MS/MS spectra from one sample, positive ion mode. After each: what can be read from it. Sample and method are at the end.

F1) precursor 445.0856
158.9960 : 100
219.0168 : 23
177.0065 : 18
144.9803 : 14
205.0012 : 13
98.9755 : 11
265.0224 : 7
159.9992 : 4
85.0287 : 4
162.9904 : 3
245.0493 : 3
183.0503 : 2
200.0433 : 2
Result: No formula scored well. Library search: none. RT = 105 s

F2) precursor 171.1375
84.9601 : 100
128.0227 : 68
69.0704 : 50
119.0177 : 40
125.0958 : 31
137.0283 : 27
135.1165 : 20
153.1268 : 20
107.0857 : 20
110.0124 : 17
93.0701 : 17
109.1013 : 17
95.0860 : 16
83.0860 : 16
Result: C10H19O2+; most likely C10H18O2 as [M+H]+. No structure assigned. RT = 109 s

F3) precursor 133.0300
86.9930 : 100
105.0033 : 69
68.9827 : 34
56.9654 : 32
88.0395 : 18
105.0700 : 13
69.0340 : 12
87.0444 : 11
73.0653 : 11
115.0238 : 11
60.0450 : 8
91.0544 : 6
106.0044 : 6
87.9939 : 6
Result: Fragments with one fitting formula: 69.0340 C4H5O+, 60.0450 C2H6NO+. No formula scored well. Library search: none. RT = 112 s

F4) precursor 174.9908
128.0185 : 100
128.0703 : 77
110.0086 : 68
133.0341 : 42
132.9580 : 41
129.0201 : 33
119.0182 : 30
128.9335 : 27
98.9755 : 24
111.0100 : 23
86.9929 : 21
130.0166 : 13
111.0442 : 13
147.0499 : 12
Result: No formula scored well. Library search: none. RT = 116 s

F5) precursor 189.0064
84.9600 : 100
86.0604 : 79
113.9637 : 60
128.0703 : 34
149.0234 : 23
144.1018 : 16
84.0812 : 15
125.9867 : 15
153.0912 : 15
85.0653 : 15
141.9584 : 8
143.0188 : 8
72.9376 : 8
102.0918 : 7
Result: No formula scored well. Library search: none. RT = 120 s

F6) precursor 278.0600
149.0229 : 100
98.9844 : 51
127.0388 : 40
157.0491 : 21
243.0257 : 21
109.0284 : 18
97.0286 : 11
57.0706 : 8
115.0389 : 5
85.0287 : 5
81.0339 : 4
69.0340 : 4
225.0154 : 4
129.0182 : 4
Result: Fragments with one fitting formula: 109.0284 C6H5O2+, 97.0286 C5H5O2+, 57.0706 C4H9+. Formula candidates: C10H17NO4PS+, score 0.24. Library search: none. RT = 131 s

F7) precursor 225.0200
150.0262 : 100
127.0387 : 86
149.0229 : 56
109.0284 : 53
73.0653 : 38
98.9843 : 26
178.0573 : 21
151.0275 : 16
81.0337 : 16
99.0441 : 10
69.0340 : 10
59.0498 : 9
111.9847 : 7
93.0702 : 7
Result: Fragments with one fitting formula: 109.0284 C6H5O2+, 99.0441 C5H7O2+, 81.0337 C5H5O+, 73.0653 C4H9O+, 69.0340 C4H5O+, 59.0498 C3H7O+. No formula scored well. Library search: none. RT = 132 s

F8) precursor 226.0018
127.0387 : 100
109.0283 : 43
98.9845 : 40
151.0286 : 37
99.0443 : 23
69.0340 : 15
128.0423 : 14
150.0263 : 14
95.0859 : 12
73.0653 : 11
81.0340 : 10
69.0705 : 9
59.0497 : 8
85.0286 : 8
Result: Ion formula probably C10H6NNaO2P+. RT = 137 s

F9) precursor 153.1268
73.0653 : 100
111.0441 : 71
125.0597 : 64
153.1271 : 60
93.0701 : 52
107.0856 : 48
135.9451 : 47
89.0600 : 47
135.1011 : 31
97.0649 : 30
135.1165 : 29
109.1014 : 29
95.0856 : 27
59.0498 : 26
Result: Ion formula probably C10H17O+. (p = 0.90). RT = 151 s.
Ranked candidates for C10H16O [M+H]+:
- Pinocarveol, C=C1C(O)CC2CC1C2(C)C 4%
- Pulegone, CC(C)=C1CCC(C)CC1=O 4%
- Myrtenol, CC1(C)C2CC=C(CO)C1C2 3%
- Fenchone, CC12CCC(C1)C(C)(C)C2=O 3%
- none of these 86%
Peaks:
- 59.0498: C3H7O+ (C7H10 lost)
- 73.0653: C4H9O+ (C6H8 lost)
- 93.0701: C7H9+ (C3H8O lost)
- 95.0856: C7H11+ (C3H6O lost)
- 97.0649: C6H9O+ (C4H8 lost)
- 107.0856: C8H11+ (C2H6O lost)
- 109.1014: C8H13+ (C2H4O lost)
- 135.1165: C10H15+ (H2O lost)
- 153.1271: precursor

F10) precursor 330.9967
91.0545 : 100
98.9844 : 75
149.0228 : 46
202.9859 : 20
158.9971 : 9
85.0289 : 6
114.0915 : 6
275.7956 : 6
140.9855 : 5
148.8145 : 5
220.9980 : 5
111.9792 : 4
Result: Ion formula probably C14H9ClNaO6+. (p = 0.72). RT = 154 s.
Peaks:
- 85.0289: C4H5O2+
- 91.0545: C7H7+
- 149.0228: C8H5O3+ (C6H4ClNaO3 lost)

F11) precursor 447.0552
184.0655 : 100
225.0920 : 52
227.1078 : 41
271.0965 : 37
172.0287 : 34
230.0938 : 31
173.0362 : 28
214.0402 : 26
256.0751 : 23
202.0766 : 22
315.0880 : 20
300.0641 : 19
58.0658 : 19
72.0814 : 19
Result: Fragments with one fitting formula: 72.0814 C4H10N+, 58.0658 C3H8N+. No formula scored well. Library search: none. RT = 167 s

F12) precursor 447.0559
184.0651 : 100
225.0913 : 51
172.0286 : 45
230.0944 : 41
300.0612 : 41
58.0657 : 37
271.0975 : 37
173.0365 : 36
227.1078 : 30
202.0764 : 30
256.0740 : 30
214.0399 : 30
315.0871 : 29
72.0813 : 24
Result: Fragments with one fitting formula: 72.0813 C4H10N+, 58.0657 C3H8N+. No formula scored well. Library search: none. RT = 200 s

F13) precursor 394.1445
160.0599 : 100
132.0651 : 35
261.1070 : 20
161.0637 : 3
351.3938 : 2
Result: Likely Pentetic acid, O=C(O)CN(CCN(CC(=O)O)CC(=O)O)CCN(CC(=O)O)CC(=O)O (C14H23N3O10, [M+H]+). Likely class: Carboxylic acids and derivatives. (p = 0.75). RT = 212 s.
Ranked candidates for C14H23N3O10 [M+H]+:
- Pentetic acid, O=C(O)CN(CCN(CC(=O)O)CC(=O)O)CCN(CC(=O)O)CC(=O)O 75%
- CC(N(CC(=O)O)CC(=O)O)N(CC(=O)O)C(C)N(CC(=O)O)CC(=O)O 4%
- none of these 21%
Peaks:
- 132.0651: C5H10NO3+
- 160.0599: C6H10NO4+ (*CCN(CC(=O)O)CC(=O)O)
- 261.1070: C10H17N2O6+ (*CCN(CCN(CC(=O)O)CC(=O)O)CC(=O)O)

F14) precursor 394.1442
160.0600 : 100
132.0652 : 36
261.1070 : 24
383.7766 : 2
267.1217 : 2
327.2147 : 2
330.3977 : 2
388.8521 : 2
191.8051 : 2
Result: Likely Pentetic acid, O=C(O)CN(CCN(CC(=O)O)CC(=O)O)CCN(CC(=O)O)CC(=O)O (C14H23N3O10, [M+H]+). Likely class: Carboxylic acids and derivatives. (p = 0.75). RT = 233 s.
Ranked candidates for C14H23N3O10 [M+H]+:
- Pentetic acid, O=C(O)CN(CCN(CC(=O)O)CC(=O)O)CCN(CC(=O)O)CC(=O)O 75%
- CC(N(CC(=O)O)CC(=O)O)N(CC(=O)O)C(C)N(CC(=O)O)CC(=O)O 4%
- none of these 21%
Peaks:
- 132.0652: C5H10NO3+
- 160.0600: C6H10NO4+ (*CCN(CC(=O)O)CC(=O)O)
- 261.1070: C10H17N2O6+ (*CCN(CCN(CC(=O)O)CC(=O)O)CC(=O)O)

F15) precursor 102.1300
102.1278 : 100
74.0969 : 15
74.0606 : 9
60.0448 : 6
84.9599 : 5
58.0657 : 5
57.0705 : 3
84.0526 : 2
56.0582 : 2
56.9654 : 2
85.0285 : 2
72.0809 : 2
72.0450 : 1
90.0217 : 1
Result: C6H16N+; most likely C6H15N as [M+H]+. No structure assigned. RT = 244 s

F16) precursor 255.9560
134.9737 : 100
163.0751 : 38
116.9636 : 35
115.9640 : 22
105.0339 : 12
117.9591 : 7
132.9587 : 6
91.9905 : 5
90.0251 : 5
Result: Likely inorganic or metal-containing ion. (p = 0.65). RT = 247 s

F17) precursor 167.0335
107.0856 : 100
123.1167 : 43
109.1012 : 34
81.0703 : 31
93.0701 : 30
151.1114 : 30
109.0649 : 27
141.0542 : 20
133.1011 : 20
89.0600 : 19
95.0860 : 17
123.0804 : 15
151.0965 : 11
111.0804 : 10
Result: Ion formula probably C8H7O4+. Some main peaks are unassigned, so the spectrum may be mixed. RT = 257 s

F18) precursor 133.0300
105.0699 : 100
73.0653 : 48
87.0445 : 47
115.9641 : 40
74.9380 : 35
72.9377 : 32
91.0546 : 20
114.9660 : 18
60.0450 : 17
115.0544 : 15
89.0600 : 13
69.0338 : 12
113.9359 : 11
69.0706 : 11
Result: Fragments with one fitting formula: 69.0338 C4H5O+, 60.0450 C2H6NO+. No formula scored well. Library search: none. RT = 259 s

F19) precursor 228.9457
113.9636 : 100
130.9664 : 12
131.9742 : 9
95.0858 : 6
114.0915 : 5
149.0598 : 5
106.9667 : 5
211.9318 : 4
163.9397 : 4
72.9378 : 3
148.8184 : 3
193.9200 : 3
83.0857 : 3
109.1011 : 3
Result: Likely inorganic or metal-containing ion. (p = 0.80). RT = 262 s

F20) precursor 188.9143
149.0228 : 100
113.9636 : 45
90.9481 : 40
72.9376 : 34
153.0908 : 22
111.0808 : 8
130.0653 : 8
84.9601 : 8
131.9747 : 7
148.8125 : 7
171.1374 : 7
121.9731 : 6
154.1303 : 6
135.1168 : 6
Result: No formula scored well. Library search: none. RT = 285 s

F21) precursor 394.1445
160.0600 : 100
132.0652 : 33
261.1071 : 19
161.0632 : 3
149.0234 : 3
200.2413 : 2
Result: Likely Pentetic acid, O=C(O)CN(CCN(CC(=O)O)CC(=O)O)CCN(CC(=O)O)CC(=O)O (C14H23N3O10, [M+H]+). Likely class: Carboxylic acids and derivatives. (p = 0.75). RT = 287 s.
Ranked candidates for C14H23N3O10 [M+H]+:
- Pentetic acid, O=C(O)CN(CCN(CC(=O)O)CC(=O)O)CCN(CC(=O)O)CC(=O)O 75%
- CC(N(CC(=O)O)CC(=O)O)N(CC(=O)O)C(C)N(CC(=O)O)CC(=O)O 4%
- none of these 21%
Peaks:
- 132.0652: C5H10NO3+
- 160.0600: C6H10NO4+ (*CCN(CC(=O)O)CC(=O)O)
- 261.1071: C10H17N2O6+ (*CCN(CCN(CC(=O)O)CC(=O)O)CC(=O)O)

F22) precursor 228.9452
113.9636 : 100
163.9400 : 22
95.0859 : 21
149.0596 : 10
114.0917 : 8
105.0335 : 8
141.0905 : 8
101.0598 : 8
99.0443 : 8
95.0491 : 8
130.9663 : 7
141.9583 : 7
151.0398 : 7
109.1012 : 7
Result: No formula scored well. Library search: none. RT = 303 s

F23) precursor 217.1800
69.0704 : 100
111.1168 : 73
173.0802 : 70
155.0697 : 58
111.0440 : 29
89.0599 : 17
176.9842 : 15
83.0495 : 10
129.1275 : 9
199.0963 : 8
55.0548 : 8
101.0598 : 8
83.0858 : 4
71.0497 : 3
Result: C12H25O3+; most likely C12H24O3 as [M+H]+. No structure assigned. (p = 0.78). RT = 314 s.
Ranked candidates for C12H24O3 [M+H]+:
- CC(C)C(=O)OCC(C)(C)C(O)C(C)C 28%
- (1-hydroxy-2,2,4-trimethylpentan-3-yl) 2-methylpropanoate, CC(C)C(=O)OC(C(C)C)C(C)(C)CO 5%
- 3-hydroxy-2,4,4-trimethylpentyl 2-methylpropanoate, CC(C)C(=O)OCC(C)C(O)C(C)(C)C 3%
- none of these 64%
Peaks:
- 55.0548: C4H7+ (C8H18O3 lost)
- 69.0704: C5H9+ (C7H16O3 lost)
- 83.0495: C5H7O+ (C7H18O2 lost)
- 83.0858: C6H11+ (C6H14O3 lost)
- 101.0598: C5H9O2+ (C7H16O lost)
- 111.1168: C8H15+ (C4H10O3 lost)
- 129.1275: C8H17O+ (C4H8O2 lost)

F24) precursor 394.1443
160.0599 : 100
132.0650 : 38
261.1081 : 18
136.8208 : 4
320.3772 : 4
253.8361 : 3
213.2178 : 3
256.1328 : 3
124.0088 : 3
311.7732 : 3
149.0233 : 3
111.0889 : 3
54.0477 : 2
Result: Likely Pentetic acid, O=C(O)CN(CCN(CC(=O)O)CC(=O)O)CCN(CC(=O)O)CC(=O)O (C14H23N3O10, [M+H]+). Likely class: Carboxylic acids and derivatives. (p = 0.74). RT = 324 s.
Ranked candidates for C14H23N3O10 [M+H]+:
- Pentetic acid, O=C(O)CN(CCN(CC(=O)O)CC(=O)O)CCN(CC(=O)O)CC(=O)O 74%
- CC(N(CC(=O)O)CC(=O)O)N(CC(=O)O)C(C)N(CC(=O)O)CC(=O)O 4%
- none of these 22%
Peaks:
- 132.0650: C5H10NO3+
- 160.0599: C6H10NO4+ (*CCN(CC(=O)O)CC(=O)O)
- 261.1081: C10H17N2O6+ (*CCN(CCN(CC(=O)O)CC(=O)O)CC(=O)O)

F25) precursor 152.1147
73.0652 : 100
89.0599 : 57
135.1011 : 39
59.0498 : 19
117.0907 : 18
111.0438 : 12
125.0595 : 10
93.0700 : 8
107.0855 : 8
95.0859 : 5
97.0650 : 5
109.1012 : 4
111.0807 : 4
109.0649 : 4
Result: The ion is C10H15O+. What was isolated is the M+1 isotope of that ion. RT = 348 s

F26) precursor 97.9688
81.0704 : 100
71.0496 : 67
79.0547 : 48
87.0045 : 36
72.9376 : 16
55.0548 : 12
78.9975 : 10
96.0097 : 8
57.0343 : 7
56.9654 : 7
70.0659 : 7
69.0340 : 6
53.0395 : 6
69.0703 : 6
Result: No formula scored well. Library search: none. RT = 351 s

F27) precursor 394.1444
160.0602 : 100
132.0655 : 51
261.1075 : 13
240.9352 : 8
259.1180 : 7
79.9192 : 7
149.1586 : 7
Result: Likely Pentetic acid, O=C(O)CN(CCN(CC(=O)O)CC(=O)O)CCN(CC(=O)O)CC(=O)O (C14H23N3O10, [M+H]+). Likely class: Carboxylic acids and derivatives. (p = 0.74). RT = 361 s.
Ranked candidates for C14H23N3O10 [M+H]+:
- Pentetic acid, O=C(O)CN(CCN(CC(=O)O)CC(=O)O)CCN(CC(=O)O)CC(=O)O 74%
- CC(N(CC(=O)O)CC(=O)O)N(CC(=O)O)C(C)N(CC(=O)O)CC(=O)O 4%
- none of these 22%
Peaks:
- 132.0655: C5H10NO3+
- 160.0602: C6H10NO4+ (*CCN(CC(=O)O)CC(=O)O)
- 259.1180: C12H19O6+ (C2H5N3O4 lost)
- 261.1075: C10H17N2O6+ (*CCN(CCN(CC(=O)O)CC(=O)O)CC(=O)O)

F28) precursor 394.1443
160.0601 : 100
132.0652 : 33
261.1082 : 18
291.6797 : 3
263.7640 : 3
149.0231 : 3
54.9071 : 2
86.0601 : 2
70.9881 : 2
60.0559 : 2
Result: Likely Pentetic acid, O=C(O)CN(CCN(CC(=O)O)CC(=O)O)CCN(CC(=O)O)CC(=O)O (C14H23N3O10, [M+H]+). (p = 0.74). RT = 405 s.
Ranked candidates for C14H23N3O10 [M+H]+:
- Pentetic acid, O=C(O)CN(CCN(CC(=O)O)CC(=O)O)CCN(CC(=O)O)CC(=O)O 74%
- CC(N(CC(=O)O)CC(=O)O)N(CC(=O)O)C(C)N(CC(=O)O)CC(=O)O 4%
- none of these 22%
Peaks:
- 132.0652: C5H10NO3+
- 160.0601: C6H10NO4+ (*CCN(CC(=O)O)CC(=O)O)
- 261.1082: C10H17N2O6+ (*CCN(CCN(CC(=O)O)CC(=O)O)CC(=O)O)

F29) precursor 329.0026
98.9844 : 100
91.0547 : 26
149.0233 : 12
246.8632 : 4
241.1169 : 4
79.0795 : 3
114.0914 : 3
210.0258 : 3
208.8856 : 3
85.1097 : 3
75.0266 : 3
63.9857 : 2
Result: Likely inorganic or metal-containing ion. This scan alone may not settle the call. (p = 0.76). RT = 405 s

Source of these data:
Organisms in the study include: Bacteria, Fungi
Instrument: Q Exactive Plus
Preparation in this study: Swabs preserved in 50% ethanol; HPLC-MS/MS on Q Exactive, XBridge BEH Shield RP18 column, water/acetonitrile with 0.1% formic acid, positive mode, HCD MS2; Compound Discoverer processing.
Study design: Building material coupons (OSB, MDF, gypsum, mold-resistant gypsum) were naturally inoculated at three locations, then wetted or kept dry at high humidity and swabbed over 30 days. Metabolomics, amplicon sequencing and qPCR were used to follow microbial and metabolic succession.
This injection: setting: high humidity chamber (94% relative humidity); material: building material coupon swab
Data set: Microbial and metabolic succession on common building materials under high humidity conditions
